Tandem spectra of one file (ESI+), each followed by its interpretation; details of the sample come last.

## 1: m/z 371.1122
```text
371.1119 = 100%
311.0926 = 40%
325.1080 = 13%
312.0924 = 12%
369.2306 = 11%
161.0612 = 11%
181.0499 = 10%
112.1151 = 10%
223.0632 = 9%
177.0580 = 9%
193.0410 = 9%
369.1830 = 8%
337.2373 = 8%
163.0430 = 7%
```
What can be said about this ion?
Ion formula C20H19O7+; adduct and structure open. Retention time: 3.9 min.

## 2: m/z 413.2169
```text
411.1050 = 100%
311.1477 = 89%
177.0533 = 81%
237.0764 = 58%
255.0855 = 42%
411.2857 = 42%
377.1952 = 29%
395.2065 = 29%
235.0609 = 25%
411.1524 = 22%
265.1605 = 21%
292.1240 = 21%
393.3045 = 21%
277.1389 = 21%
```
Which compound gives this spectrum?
Mass differences fit H2O to 395.2065, 2 H2O to 377.1952. Retention time: 3.9 min.

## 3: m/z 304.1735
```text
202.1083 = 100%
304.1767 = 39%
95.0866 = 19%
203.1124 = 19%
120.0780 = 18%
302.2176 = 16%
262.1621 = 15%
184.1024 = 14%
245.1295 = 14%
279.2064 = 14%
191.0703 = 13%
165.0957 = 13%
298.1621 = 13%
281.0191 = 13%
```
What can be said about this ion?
Mass differences fit C2H2O to 262.1621. Retention time: 4.0 min.

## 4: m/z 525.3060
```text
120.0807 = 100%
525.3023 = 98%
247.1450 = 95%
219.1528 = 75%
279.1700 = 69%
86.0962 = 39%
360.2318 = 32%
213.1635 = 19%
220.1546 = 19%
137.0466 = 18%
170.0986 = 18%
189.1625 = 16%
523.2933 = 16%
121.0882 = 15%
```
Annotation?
By mass alone: 120.0807 C8H10N+, 86.0962 C5H12N+. Often a marker: 120.0807 (phenylalanine immonium), 86.0962 (leucine or isoleucine immonium); isomers are possible. Retention time: 4.1 min.

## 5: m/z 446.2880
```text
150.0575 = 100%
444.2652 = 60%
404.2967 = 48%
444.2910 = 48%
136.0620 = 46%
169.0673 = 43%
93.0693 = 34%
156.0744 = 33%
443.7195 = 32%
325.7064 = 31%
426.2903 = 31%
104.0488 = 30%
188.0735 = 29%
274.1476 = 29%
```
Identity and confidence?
By mass alone: 104.0488 C7H6N+, 93.0693 C7H9+. Retention time: 4.2 min.

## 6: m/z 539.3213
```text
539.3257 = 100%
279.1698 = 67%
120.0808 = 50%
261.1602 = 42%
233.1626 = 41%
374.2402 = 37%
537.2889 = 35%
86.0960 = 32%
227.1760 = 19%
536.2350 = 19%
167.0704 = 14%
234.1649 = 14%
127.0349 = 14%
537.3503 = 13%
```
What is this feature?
Tentative composition C30H43N4O5+. (p = 0.79). Retention time: 4.2 min.
Structure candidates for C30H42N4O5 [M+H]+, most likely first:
  CC(C)CC(N)C(=O)NC(CC(C)C)C(=O)NC(Cc1ccccc1)C(=O)NC(Cc1ccccc1)C(=O)O: 0.07
  CCCCC(NC(=O)C(CCCC)NC(=O)C(Cc1ccccc1)NC(=O)C(N)Cc1ccccc1)C(=O)O: 0.03
  something else: 0.90
Peak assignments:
  m/z 86.0960 C5H12N+
  m/z 120.0808 C8H10N+
  m/z 167.0704 C9H11O3+
  m/z 227.1760 C12H23N2O2+
  m/z 261.1602 C15H21N2O2+
  m/z 279.1698 C15H23N2O3+
  m/z 539.3257 C30H43N4O5+ (precursor)

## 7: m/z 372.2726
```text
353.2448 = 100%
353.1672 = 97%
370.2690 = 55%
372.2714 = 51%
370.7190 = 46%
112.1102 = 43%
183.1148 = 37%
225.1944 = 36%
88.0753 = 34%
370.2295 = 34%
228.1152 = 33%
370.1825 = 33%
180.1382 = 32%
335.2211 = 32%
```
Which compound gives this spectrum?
By mass alone: 88.0753 C4H10NO+. Retention time: 4.2 min.

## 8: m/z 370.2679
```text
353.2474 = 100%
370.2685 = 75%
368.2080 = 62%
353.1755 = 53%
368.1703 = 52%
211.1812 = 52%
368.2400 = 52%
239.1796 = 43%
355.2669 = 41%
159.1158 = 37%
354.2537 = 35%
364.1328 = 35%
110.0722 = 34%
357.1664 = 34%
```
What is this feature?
Not annotated. Retention time: 4.3 min.

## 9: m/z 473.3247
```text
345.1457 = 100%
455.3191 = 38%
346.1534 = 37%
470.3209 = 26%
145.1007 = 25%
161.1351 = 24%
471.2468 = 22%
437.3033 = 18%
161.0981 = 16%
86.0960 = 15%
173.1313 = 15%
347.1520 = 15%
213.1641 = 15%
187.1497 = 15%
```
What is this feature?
Mass differences fit 2 H2O to 437.3033. By mass alone: 145.1007 C11H13+, 86.0960 C5H12N+. Often a marker: 86.0960 (leucine or isoleucine immonium); isomers are possible. Retention time: 4.3 min.

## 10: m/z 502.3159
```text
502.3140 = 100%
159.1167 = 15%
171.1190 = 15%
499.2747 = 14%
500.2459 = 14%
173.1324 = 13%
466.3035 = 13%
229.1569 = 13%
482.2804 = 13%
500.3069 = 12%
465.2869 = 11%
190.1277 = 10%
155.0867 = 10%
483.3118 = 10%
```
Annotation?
Tentative composition C29H44NO6+. Retention time: 4.4 min.

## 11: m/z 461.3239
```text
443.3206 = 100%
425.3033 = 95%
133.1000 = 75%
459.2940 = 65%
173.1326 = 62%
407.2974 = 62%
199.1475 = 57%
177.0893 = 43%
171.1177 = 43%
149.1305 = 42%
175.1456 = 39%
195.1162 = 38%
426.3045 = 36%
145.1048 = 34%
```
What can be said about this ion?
Mass differences fit 2 H2O to 425.3033. By mass alone: 173.1326 C13H17+, 171.1177 C13H15+. Retention time: 4.5 min.

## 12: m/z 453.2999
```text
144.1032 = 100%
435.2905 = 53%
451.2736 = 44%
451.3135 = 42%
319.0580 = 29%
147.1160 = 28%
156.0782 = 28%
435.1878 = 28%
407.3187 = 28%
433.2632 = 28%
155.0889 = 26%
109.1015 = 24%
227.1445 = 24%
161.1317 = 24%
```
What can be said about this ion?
Tentative composition C29H41O4+. Retention time: 4.5 min.

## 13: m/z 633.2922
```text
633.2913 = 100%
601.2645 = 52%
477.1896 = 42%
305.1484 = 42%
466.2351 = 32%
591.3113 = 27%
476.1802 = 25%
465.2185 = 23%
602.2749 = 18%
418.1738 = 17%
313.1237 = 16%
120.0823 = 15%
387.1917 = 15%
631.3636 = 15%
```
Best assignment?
Mass differences fit CH4O to 601.2645. Retention time: 4.5 min.

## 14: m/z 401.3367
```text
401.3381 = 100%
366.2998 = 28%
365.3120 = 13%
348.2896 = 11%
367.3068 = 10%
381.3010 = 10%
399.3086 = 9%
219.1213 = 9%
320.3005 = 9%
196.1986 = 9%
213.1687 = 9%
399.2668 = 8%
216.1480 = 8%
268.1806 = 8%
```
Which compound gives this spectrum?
Ion formula C22H45N2O4+; adduct and structure open. This scan alone may not settle the call. Retention time: 4.6 min.

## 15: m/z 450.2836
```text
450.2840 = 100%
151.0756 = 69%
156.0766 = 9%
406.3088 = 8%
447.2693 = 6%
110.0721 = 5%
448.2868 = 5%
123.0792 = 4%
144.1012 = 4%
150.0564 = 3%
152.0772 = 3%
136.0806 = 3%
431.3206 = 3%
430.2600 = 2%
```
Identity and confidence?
Tentative composition C25H40NO6+. This scan alone may not settle the call. (p = 0.73). Retention time: 4.6 min.
Peak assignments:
  m/z 144.1012 C7H14NO2+
  m/z 151.0756 C9H11O2+
  m/z 450.2840 C25H40NO6+ (precursor)

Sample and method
Species: Mus musculus
Mass spectrometer: maXis
Time: 2-3 months
Strain: FVB
Extract: ethanol-water (9:1)
Antibiotics: none
Treatment: normal chow diet
Method: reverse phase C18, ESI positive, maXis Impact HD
Material: feces
Data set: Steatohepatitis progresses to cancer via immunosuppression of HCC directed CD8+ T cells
